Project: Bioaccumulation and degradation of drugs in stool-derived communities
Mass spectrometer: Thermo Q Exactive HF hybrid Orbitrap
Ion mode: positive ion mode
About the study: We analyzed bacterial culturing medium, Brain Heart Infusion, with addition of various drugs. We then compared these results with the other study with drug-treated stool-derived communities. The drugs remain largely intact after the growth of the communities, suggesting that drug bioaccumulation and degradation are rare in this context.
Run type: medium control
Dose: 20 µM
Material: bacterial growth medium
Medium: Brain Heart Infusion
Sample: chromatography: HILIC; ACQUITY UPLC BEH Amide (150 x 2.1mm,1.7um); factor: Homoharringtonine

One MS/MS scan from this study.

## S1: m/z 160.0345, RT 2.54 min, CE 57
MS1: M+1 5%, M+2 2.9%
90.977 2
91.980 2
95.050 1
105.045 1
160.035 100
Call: Likely inorganic or metal-containing ion. A better scan would help confirm this.
